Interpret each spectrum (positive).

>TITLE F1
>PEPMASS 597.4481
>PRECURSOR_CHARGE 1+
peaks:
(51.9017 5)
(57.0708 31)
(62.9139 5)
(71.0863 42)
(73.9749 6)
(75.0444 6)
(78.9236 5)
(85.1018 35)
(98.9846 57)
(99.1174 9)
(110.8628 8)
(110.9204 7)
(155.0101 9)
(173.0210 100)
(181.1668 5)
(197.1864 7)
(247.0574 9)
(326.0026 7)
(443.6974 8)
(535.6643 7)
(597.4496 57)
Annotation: C31H66O8P+; most likely C31H65O8P as [M+H]+. No structure assigned. Confidence 0.95. Observed at 1850 s.
Annotated peaks: m/z 57.0708 C4H9+ | m/z 71.0863 C5H11+ | m/z 75.0444 C3H7O2+ | m/z 85.1018 C6H13+ | m/z 98.9846 H4O4P+ | m/z 99.1174 C7H15+ | m/z 173.0210 C3H10O6P+ | m/z 597.4496 precursor

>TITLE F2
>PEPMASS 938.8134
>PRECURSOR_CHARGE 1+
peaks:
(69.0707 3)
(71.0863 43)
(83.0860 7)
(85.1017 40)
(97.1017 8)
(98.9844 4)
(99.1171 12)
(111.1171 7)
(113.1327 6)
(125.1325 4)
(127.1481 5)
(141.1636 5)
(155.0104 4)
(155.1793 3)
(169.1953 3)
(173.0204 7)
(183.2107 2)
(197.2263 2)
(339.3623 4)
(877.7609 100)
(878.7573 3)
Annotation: Fragments with one fitting formula: 113.1327 C8H17+, 111.1171 C8H15+, 99.1171 C7H15+, 97.1017 C7H13+, 85.1017 C6H13+, 83.0860 C6H11+, 71.0863 C5H11+. Observed at 1849 s.

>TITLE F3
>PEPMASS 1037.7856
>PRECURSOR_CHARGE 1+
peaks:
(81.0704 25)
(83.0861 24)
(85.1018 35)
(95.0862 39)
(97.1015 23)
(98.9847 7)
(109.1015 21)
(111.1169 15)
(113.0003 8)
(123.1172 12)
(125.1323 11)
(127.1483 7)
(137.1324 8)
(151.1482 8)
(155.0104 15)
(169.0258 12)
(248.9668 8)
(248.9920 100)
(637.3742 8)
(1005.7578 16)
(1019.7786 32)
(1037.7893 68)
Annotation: Mass differences fit H2O to 1019.7786. Fragments with one fitting formula: 127.1483 C9H19+, 123.1172 C9H15+, 111.1169 C8H15+, 109.1015 C8H13+, 97.1015 C7H13+, 95.0862 C7H11+, 85.1018 C6H13+, 83.0861 C6H11+, 81.0704 C6H9+. Observed at 1849 s.

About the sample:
Organism or sample type: Natronolimnobius innermongolicus
MS platform: Q Exactive
Sample metadata: strain: JCM 12255; material: archaeal cells, intact polar lipids
Dataset: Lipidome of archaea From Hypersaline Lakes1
